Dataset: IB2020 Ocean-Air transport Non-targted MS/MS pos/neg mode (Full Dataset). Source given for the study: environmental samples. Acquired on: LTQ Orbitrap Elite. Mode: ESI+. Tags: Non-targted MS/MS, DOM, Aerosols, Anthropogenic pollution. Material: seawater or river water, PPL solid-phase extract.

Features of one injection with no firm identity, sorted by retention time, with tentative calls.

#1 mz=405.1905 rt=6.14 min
109.0646,3[C7H9O+] 123.0803,3[C8H11O+] 135.0801,3[C9H11O+] 145.1013,3[C11H13+] 149.0961,3[C10H13O+] 151.0746,4[C9H11O2+] 207.1011,3[C12H15O3+] 215.1072,3 231.1016,3 267.1383,3 285.1122,3 285.1480,3[C18H21O3+] 295.1678,3[C20H23O2+] 299.1280,3 299.1631,4[C19H23O3+] 313.1426,4[C19H21O4+ (loss of C3H8O3)] 313.1794,5[C20H25O3+ (loss of C2H4O4)] 323.1628,4[C21H23O3+ (loss of CH6O4)] 327.1212,3[C19H19O5+ (loss of C3H10O2)] 327.1594,5 341.1738,8[C21H25O4+ (loss of CH2O2 + H2O)] 341.2107,3 343.1882,3[C21H27O4+ (loss of CH2O3)] 345.1303,4 345.1711,5 359.1468,3[C20H23O6+ (loss of C2H6O)] 359.1849,7[C21H27O5+ (loss of CH2O2)] 361.1611,5 361.1973,4 369.1696,6 373.1232,5 373.1653,4 387.1415,5 387.1791,12[C22H27O6+ (loss of H2O)] 387.2192,3 405.1880,100[C22H29O7+ (precursor)]
-> Ion C22H29O7+, likely [M+H]+ of C22H28O7; structure open. (p = 0.84)

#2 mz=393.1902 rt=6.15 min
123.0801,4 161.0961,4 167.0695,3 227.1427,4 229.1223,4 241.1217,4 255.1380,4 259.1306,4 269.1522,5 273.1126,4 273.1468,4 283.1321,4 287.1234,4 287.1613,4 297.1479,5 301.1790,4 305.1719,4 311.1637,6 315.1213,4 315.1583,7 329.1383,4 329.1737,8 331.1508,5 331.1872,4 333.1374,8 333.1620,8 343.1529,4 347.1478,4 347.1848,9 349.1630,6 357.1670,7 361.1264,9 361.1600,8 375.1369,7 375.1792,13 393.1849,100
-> Mass differences fit H2O to 375.1792, 2 H2O to 357.1670, C2H6O to 347.1478, CH2O2 + H2O to 329.1737. Low-mass fragments fit 123.0801 C8H11O+. No confident formula. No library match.

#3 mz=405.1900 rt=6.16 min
123.0806,3[C8H11O+] 133.1012,3[C10H13+] 161.0959,3[C11H13O+] 187.1111,3[C13H15O+] 205.1219,3[C13H17O2+] 259.1319,3[C16H19O3+] 281.1534,3[C19H21O2+] 285.1492,3 295.1325,3[C19H19O3+] 295.1683,3[C20H23O2+] 299.1639,6[C19H23O3+] 313.1444,4 313.1799,3 323.1635,4[C21H23O3+ (loss of CH6O4)] 327.1226,4 327.1594,5 327.1951,3[C21H27O3+ (loss of CH2O4)] 331.1537,3[C19H23O5+ (loss of C3H6O2)] 341.1384,3 341.1735,8[C21H25O4+ (loss of CH2O2 + H2O)] 341.2125,3 343.1518,4[C20H23O5+ (loss of C2H6O2)] 343.1885,5[C21H27O4+ (loss of CH2O3)] 345.1339,4 345.1695,7 359.1473,3[C20H23O6+ (loss of C2H6O)] 359.1843,10[C21H27O5+ (loss of CH2O2)] 361.1618,5[C20H25O6+ (loss of C2H4O)] 361.1986,4[C21H29O5+ (loss of CO2)] 369.1664,7 373.1236,6 373.1647,4 387.1395,4 387.1785,15[C22H27O6+ (loss of H2O)] 387.2169,4 405.1881,100[C22H29O7+ (precursor)]
-> Ion C22H29O7+, likely [M+H]+ of C22H28O7; structure open. (p = 0.72)

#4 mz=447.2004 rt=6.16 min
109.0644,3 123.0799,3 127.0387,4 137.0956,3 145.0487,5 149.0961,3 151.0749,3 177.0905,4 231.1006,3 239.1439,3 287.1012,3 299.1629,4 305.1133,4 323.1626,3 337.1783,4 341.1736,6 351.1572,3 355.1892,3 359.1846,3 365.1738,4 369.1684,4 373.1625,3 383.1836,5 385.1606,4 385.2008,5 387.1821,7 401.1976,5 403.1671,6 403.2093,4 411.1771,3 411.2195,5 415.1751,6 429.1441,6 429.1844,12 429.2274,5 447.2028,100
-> Mass differences fit 2 H2O to 411.1771, CO2 to 403.2093, CH2O2 + H2O to 383.1836. Low-mass fragments fit 151.0749 C9H11O2+, 137.0956 C9H13O+, 127.0387 C6H7O3+, 123.0799 C8H11O+, 109.0644 C7H9O+. No confident formula. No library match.

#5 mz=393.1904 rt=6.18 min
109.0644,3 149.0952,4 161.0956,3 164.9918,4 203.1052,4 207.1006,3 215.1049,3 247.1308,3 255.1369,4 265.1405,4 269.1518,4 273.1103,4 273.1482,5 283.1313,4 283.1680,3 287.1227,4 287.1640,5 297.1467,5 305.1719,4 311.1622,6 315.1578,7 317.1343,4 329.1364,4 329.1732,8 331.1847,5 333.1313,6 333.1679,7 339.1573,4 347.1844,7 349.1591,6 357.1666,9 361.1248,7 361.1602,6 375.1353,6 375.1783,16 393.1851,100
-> Mass differences fit H2O to 375.1783, CH2O2 to 347.1844, C2H4O2 to 333.1679, CH2O2 + H2O to 329.1732. Low-mass fragments fit 149.0952 C10H13O+, 109.0644 C7H9O+. No confident formula. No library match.

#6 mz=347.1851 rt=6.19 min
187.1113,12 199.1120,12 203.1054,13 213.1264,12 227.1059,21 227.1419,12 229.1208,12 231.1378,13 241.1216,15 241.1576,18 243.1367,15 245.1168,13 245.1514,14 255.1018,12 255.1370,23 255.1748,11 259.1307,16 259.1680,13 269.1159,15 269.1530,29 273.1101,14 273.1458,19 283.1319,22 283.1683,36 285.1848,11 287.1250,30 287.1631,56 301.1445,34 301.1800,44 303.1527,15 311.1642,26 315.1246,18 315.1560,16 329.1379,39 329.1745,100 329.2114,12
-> Mass differences fit C2H4O2 to 287.1631, CH2O2 + H2O to 283.1683. No confident formula. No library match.

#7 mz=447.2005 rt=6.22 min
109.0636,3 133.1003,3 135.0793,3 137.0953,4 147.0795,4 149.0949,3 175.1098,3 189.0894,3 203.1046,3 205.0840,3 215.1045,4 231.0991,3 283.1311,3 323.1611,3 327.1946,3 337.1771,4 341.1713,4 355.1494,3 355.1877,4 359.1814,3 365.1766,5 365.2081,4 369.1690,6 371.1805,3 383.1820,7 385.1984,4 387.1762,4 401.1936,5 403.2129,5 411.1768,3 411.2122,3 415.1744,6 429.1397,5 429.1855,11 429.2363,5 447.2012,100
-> Ion formula probably C24H31O8+.

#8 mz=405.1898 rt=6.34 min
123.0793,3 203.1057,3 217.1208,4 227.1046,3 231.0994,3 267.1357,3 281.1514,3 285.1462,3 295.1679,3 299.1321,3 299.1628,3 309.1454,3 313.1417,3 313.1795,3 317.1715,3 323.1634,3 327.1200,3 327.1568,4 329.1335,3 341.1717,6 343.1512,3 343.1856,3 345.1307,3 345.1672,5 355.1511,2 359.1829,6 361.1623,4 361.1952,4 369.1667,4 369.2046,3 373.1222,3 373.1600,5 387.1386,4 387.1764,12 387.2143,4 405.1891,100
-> Ion C22H29O7+, likely [M+H]+ of C22H28O7; structure open.

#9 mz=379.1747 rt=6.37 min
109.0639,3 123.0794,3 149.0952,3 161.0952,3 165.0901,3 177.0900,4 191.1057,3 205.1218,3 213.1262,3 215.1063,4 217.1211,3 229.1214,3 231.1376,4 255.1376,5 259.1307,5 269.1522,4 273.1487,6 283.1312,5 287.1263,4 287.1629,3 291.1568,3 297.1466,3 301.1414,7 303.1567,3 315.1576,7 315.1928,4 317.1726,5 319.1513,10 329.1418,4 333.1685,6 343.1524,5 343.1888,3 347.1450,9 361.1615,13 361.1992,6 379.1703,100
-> Mass differences fit 2 H2O to 343.1524, CH2O2 to 333.1685, C2H4O2 to 319.1513, CH2O2 + H2O to 315.1576. Low-mass fragments fit 149.0952 C10H13O+, 109.0639 C7H9O+. No confident formula. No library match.

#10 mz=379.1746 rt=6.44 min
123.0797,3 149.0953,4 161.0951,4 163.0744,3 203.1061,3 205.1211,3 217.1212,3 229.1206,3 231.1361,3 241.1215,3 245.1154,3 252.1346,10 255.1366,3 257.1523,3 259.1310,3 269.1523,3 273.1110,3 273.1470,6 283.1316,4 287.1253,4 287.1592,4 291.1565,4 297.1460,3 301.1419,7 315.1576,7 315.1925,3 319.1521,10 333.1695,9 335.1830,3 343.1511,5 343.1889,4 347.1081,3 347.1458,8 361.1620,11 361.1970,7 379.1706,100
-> Mass differences fit H2O to 361.1620, 2 H2O to 343.1511, C2H4O2 to 319.1521, CH2O2 + H2O to 315.1576. Low-mass fragments fit 149.0953 C10H13O+, 123.0797 C8H11O+. No confident formula. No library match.

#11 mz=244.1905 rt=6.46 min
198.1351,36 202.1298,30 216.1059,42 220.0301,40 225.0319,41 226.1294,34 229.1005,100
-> Ion formula C13H26NO3+; adduct and structure open. This scan alone may not settle the call.

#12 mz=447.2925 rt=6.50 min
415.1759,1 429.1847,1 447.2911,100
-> Ion formula probably C21H44NaO8+. Another ion of the same compound would help confirm this.

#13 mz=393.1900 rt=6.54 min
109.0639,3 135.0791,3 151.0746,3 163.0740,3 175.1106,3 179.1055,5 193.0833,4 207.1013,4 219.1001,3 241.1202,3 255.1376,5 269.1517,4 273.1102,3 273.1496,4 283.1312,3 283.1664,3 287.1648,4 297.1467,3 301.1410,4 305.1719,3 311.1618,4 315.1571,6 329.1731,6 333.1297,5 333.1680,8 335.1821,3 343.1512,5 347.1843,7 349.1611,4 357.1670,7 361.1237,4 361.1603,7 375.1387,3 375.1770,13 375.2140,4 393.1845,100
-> Mass differences fit H2O to 375.1770, 2 H2O to 357.1670, CH2O2 to 347.1843, C2H4O2 to 333.1680. No confident formula. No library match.

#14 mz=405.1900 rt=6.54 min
135.0799,3[C9H11O+] 149.0957,3[C10H13O+] 179.1063,3[C11H15O2+] 203.1056,3[C13H15O2+] 213.1274,3[C15H17O+] 229.1221,3[C15H17O2+] 241.1215,3[C16H17O2+] 245.1161,3[C15H17O3+] 271.0535,3 271.1322,3[C17H19O3+] 281.1544,4 285.1478,4[C18H21O3+] 295.1673,4[C20H23O2+] 299.1627,3[C19H23O3+] 303.1205,3[C17H19O5+] 309.1475,3[C20H21O3+ (loss of C2H8O4)] 313.1790,3[C20H25O3+ (loss of C2H4O4)] 323.1612,3 327.1573,5[C20H23O4+ (loss of C2H6O3)] 341.1739,7[C21H25O4+ (loss of CH2O2 + H2O)] 343.1880,3[C21H27O4+ (loss of CH2O3)] 345.1302,4 345.1687,7[C20H25O5+ (loss of C2H4O2)] 355.1530,3[C21H23O5+ (loss of CH6O2)] 359.1494,3 359.1853,7 361.1608,6 361.1980,4[C21H29O5+ (loss of CO2)] 369.1709,4 369.2062,4 373.1244,5 373.1628,6[C21H25O6+ (loss of CH4O)] 387.1418,3 387.1769,13 387.2160,5 405.1886,100[C22H29O7+ (precursor)]
-> Ion C22H29O7+, likely [M+H]+ of C22H28O7; structure open. (p = 0.94)

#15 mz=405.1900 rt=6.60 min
123.0801,2[C8H11O+] 132.0651,5 135.0806,2[C9H11O+] 149.0963,2[C10H13O+] 161.0959,2[C11H13O+] 163.1121,2 181.1214,9[C11H17O2+] 182.1251,10 203.1070,2 219.1006,3[C13H15O3+] 233.1166,2[C14H17O3+] 239.1436,2 243.1782,2 295.1693,3 299.1637,4[C19H23O3+] 309.1481,3[C20H21O3+ (loss of C2H8O4)] 313.1429,2[C19H21O4+ (loss of C3H8O3)] 313.1796,2[C20H25O3+ (loss of C2H4O4)] 323.1638,3[C21H23O3+ (loss of CH6O4)] 327.1220,2[C19H19O5+ (loss of C3H10O2)] 327.1590,4 331.1540,2 341.1387,2 341.1736,5[C21H25O4+ (loss of CH2O2 + H2O)] 343.1877,3[C21H27O4+ (loss of CH2O3)] 345.1310,3[C19H21O6+ (loss of C3H8O)] 345.1688,6[C20H25O5+ (loss of C2H4O2)] 359.1841,6[C21H27O5+ (loss of CH2O2)] 361.1662,4 361.1932,4 369.1689,2[C22H25O5+ (loss of 2 H2O)] 373.1247,3 373.1620,4[C21H25O6+ (loss of CH4O)] 387.1778,10[C22H27O6+ (loss of H2O)] 387.2165,4 405.1880,100[C22H29O7+ (precursor)]
-> Ion C22H29O7+, likely [M+H]+ of C22H28O7; structure open. Likely class: Prenol lipids. (p = 0.83)
